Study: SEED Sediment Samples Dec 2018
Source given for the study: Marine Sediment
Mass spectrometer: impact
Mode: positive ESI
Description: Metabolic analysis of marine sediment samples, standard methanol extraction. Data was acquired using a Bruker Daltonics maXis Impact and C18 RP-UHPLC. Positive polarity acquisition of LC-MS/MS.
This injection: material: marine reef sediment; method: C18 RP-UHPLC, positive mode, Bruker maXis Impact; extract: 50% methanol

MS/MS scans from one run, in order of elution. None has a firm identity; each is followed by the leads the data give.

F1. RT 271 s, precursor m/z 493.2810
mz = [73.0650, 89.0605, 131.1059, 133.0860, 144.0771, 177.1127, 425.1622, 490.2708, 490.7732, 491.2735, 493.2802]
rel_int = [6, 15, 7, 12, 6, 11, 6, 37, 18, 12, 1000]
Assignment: By mass alone: 144.0771 C5H10N3O2+, 133.0860 C6H13O3+, 89.0605 C4H9O2+, 73.0650 C4H9O+. Formula: undetermined. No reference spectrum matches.

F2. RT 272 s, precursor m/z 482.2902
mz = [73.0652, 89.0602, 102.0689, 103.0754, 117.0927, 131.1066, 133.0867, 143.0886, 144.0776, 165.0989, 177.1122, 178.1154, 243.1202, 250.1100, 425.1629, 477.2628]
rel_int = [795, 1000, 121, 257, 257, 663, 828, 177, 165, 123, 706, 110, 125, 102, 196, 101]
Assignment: By mass alone: 133.0867 C6H13O3+, 103.0754 C5H11O2+, 89.0602 C4H9O2+, 73.0652 C4H9O+. Formula: undetermined. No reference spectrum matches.

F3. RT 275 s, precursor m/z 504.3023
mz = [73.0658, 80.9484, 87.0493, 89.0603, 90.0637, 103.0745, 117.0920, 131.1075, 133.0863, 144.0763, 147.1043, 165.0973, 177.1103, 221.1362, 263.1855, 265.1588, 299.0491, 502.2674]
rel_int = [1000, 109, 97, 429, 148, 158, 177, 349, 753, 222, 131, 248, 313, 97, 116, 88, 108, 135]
ann = ["C4H9O+", "", "", "C4H9O2+", "", "", "C6H13O2+", "C7H15O2+", "C6H13O3+", "", "C10H13N+•", "", "", "", "C13H27O5+", "C19H21O+", "", ""]
Assignment: Best ion formula, uncertain: C21H46NO12+. Estimated probability 0.79.
Candidates for C21H42O12 [M+NH4]+, with the chance of each: 0.11 O=C(O)CCOCCOCCOCCOCCOCCOCCOCCOCCOCCO; 0.89 other

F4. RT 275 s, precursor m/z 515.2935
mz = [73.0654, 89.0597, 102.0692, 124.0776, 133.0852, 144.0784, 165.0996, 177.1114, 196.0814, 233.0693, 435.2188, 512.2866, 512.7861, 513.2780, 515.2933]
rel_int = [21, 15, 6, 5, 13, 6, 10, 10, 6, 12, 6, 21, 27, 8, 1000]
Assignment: By mass alone: 89.0597 C4H9O2+, 73.0654 C4H9O+. Formula: undetermined. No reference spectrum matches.

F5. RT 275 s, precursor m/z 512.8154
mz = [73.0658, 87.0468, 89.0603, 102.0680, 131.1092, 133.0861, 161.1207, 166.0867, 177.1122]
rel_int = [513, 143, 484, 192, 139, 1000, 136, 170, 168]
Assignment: By mass alone: 133.0861 C6H13O3+, 89.0603 C4H9O2+. Formula: undetermined. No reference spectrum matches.

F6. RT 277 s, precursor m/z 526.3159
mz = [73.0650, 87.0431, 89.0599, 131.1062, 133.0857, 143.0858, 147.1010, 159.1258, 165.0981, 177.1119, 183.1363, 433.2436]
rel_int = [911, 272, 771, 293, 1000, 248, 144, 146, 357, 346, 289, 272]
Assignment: By mass alone: 143.0858 C11H11+, 89.0599 C4H9O2+, 73.0650 C4H9O+. Formula: undetermined. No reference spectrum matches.

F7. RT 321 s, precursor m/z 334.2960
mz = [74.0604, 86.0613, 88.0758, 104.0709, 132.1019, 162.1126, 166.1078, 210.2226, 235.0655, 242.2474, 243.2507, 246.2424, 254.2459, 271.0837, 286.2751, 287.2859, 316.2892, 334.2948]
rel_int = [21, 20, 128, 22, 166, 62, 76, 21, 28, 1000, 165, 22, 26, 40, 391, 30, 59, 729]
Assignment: Ion C18H40NO4+, likely [M+H]+ of C18H39NO4; structure open.

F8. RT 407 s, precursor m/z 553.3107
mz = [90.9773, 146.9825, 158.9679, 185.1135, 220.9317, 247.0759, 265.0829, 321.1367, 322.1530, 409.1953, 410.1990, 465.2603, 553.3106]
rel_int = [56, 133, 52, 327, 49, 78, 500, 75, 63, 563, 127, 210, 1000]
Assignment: Ion C24H51NaO10P+, likely [M+Na]+ of C24H51O10P; structure open.
